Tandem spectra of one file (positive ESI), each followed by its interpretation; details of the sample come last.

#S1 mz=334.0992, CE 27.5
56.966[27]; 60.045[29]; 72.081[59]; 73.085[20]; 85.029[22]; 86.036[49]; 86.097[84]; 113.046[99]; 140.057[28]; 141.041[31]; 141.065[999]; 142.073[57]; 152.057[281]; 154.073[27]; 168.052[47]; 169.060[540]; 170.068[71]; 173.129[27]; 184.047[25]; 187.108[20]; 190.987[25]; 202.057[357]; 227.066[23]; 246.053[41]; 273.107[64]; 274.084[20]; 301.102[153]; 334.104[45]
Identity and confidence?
Precursor loses C5H8O4 to 202.057. Small ions: 86.097 C5H12N+, 72.081 C4H10N+. No formula scored well. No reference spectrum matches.

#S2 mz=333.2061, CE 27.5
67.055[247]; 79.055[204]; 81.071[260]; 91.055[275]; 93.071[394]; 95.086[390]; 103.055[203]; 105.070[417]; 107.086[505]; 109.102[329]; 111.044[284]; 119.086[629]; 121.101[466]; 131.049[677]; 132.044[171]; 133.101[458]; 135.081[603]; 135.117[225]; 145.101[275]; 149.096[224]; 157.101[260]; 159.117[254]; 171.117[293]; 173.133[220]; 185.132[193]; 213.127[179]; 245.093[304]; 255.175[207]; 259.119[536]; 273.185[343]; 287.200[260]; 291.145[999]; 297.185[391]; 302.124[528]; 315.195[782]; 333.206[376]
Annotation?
Precursor loses H2O to 315.195, 2 H2O to 297.185, C2H4O2 to 273.185. Likely formula C20H28O4 ([M+H]+, ion C20H29O4+).
Chance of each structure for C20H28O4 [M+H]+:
  CC1=CC(=O)CC2C1(C)CCC(C)C2(C)CCC1=CC(=O)OC1O, p=7%
  CC1CCC23COC(O)C2C=CCC3C1(C)CCC1=CCOC1=O, p=5%
  CC1=C(C=O)CC2C1(C)CCC(C)C2(C)CCC1=CC(=O)OC1O, p=4%
  CC1=C(C=O)CC2C1(C)CCC(C)C2(C)CCC(C=O)=CC(=O)O, p=3%
  CC1CCC2(C)C(C(=O)O)=CCCC2C1(C)CCC1=CC(=O)OC1, p=3%
  none of these, p=78%

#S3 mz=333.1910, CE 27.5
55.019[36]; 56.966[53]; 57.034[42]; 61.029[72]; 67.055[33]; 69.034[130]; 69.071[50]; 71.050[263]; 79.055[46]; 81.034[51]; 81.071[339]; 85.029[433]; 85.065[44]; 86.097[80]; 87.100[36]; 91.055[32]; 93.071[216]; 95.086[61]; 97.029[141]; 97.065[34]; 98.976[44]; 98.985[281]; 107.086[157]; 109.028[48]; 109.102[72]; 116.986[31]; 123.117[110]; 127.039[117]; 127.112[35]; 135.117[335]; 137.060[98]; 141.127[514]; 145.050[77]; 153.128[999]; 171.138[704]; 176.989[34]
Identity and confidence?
Precursor loses C6H10O5 to 171.138, C6H12O6 to 153.128. Likely formula C16H28O7 ([M+H]+, ion C16H29O7+).

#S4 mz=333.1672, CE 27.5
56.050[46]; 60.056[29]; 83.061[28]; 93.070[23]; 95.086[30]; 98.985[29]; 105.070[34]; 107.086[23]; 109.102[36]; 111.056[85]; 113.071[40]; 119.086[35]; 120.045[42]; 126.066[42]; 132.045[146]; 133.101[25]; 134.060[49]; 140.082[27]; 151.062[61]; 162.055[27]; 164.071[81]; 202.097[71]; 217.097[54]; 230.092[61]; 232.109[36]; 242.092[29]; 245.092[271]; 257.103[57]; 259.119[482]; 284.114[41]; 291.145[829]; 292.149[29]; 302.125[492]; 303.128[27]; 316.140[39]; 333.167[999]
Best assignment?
Precursor loses CH5N to 302.125. Tentative composition C15H21N6O3+.

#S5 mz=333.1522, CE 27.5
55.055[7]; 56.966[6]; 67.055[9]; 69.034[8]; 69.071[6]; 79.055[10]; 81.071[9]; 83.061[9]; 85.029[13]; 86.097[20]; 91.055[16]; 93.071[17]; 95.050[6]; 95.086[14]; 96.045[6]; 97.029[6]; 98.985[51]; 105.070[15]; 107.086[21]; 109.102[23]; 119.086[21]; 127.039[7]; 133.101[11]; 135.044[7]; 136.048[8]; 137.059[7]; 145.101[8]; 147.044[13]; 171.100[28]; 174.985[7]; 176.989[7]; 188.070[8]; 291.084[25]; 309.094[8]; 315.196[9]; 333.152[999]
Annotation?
Precursor loses C6H10O5 to 171.100. Small ions: 119.086 C9H11+, 109.102 C8H13+, 107.086 C8H11+, 93.071 C7H9+, 86.097 C5H12N+. No formula scored well. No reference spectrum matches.

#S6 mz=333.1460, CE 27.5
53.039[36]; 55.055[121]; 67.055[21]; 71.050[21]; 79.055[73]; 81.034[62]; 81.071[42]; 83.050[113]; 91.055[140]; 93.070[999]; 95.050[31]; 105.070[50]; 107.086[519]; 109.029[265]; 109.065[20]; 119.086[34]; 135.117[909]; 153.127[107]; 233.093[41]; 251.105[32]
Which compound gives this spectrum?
Small ions: 135.117 C10H15+, 109.029 C6H5O2+, 107.086 C8H11+, 93.070 C7H9+, 91.055 C7H7+. Ranked ion formulas (unconfirmed): C15H26O6P+, score 0.37. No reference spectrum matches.

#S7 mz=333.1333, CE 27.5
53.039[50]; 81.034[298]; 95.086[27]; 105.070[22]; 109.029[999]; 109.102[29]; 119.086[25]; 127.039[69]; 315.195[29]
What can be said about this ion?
Likely formula C18H20O6 ([M+H]+, ion C18H21O6+).

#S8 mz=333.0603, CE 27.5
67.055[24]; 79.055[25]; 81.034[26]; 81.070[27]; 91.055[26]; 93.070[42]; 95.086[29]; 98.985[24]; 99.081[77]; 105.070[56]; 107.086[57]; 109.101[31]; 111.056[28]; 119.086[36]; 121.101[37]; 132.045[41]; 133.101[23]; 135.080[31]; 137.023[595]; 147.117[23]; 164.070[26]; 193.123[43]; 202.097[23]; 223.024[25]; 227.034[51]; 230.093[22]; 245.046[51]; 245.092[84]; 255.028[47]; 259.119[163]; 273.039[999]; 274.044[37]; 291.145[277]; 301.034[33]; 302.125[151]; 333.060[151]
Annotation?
Precursor loses C2H4O2 to 273.039. Likely formula C16H12O8 ([M+H]+, ion C16H13O8+).

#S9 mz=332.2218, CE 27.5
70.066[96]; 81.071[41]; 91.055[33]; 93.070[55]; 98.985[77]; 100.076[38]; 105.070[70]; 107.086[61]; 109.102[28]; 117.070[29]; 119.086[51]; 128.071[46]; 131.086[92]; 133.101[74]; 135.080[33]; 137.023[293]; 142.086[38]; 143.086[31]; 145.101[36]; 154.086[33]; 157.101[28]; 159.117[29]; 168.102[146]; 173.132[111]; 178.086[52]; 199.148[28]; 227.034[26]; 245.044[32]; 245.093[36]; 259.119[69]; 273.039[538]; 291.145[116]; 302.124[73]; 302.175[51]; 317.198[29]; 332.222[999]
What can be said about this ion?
Tentative composition C20H30NO3+.

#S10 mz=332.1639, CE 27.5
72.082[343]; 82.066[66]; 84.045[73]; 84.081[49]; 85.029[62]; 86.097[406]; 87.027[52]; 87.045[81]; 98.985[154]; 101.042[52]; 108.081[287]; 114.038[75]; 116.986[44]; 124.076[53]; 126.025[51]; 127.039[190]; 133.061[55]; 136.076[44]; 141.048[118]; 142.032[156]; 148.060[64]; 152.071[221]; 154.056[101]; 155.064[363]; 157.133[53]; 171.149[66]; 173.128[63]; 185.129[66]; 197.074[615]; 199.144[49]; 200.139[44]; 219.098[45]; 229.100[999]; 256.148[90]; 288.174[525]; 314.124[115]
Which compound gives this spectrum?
Precursor loses CO2 to 288.174. Tentative composition C14H26N3O4S+.

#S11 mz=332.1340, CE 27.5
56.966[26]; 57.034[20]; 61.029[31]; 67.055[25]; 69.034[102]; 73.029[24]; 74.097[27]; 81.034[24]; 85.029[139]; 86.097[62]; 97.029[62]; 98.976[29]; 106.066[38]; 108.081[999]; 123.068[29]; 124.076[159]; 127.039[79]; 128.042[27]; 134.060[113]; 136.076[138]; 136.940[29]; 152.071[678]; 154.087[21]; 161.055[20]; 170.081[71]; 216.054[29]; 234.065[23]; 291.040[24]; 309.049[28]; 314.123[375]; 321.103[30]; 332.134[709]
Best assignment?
Precursor loses H2O to 314.123, C6H12O6 to 152.071. [M+H]+ of C14H21NO8; a weak lead is Pyridoxine + O-Hex, Cc1ncc(COC2OC(CO)C(O)C(O)C2O)c(CO)c1O or something close to it. Class: Pyridines and derivatives.
Chance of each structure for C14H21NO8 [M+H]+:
  Pyridoxine + O-Hex, Cc1ncc(COC2OC(CO)C(O)C(O)C2O)c(CO)c1O, p=24%
  Cc1ncc(COCC2OC(O)C(O)C(O)C2O)c(CO)c1O, p=6%
  Cc1ncc(COC2(CO)OC(CO)C(O)C2O)c(CO)c1O, p=4%
  none of these, p=66%

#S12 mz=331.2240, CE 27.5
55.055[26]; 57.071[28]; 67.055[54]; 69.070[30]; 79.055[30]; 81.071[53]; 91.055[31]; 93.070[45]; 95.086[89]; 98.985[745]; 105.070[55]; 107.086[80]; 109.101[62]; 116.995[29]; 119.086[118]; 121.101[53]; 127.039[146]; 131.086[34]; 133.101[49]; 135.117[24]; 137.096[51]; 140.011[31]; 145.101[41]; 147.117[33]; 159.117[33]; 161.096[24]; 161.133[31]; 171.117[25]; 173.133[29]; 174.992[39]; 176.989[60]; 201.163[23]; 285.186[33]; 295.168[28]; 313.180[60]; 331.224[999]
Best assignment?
Small ions: 127.039 C6H7O3+, 119.086 C9H11+, 109.101 C8H13+, 107.086 C8H11+, 95.086 C7H11+. Ranked ion formulas (unconfirmed): C19H32NaO3+, score 0.27. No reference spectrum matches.

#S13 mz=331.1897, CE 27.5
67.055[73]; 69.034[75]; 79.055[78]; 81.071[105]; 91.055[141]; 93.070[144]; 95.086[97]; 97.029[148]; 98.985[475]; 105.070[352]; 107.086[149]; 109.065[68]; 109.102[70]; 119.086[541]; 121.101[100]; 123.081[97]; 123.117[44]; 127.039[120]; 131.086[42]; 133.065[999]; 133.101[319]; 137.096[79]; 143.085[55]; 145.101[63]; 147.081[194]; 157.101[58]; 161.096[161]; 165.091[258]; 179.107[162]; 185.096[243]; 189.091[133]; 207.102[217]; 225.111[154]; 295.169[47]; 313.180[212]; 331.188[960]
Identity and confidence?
Precursor loses H2O to 313.180. Small ions: 133.101 C10H13+, 119.086 C9H11+, 107.086 C8H11+, 105.070 C8H9+, 97.029 C5H5O2+. No formula scored well. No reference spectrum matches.

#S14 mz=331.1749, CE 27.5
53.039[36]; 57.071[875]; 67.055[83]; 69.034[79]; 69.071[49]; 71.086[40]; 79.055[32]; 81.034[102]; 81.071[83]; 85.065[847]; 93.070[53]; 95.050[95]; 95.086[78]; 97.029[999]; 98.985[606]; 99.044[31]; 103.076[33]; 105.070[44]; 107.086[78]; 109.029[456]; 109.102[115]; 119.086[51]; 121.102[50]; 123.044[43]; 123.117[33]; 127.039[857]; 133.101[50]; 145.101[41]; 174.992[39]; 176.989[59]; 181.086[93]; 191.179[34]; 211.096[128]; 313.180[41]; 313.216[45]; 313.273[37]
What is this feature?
Tentative composition C16H27O7+.
Chance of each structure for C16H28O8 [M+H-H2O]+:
  CC(C)CC(=O)OCC1OC(O)C(O)C(OC(=O)CC(C)C)C1O, p=7%
  CC(C)CC(=O)OCC1OC(OC(=O)CC(C)C)C(O)C(O)C1O, p=4%
  none of these, p=89%

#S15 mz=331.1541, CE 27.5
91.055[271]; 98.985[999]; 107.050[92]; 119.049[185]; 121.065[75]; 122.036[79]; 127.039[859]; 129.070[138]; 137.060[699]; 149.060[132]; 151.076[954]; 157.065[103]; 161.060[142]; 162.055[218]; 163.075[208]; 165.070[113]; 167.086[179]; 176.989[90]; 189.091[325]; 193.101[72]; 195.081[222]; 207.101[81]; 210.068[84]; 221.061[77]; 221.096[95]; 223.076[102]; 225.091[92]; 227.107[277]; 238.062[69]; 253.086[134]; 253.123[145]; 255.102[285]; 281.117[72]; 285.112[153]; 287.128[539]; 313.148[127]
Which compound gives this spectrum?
Precursor loses C2H6O to 285.112. Likely formula C19H22O5 ([M+H]+, ion C19H23O5+).

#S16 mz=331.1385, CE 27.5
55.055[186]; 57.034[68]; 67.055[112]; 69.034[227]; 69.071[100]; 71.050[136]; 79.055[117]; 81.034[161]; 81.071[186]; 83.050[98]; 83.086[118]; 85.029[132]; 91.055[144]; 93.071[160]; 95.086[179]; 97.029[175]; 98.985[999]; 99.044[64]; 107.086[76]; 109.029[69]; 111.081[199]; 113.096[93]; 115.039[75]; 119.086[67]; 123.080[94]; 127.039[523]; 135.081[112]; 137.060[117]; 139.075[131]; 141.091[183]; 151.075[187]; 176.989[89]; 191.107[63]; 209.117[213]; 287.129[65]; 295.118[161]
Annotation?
Precursor loses 2 H2O to 295.118, C6H12O6 to 151.075. Likely formula C15H22O8 ([M+H]+, ion C15H23O8+).

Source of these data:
Organism listed for the study: Solidago canadensis
MS platform: Q Exactive
Dataset: Reference metabolome of Solidago canadensis, several tissues, redundant spectra removed
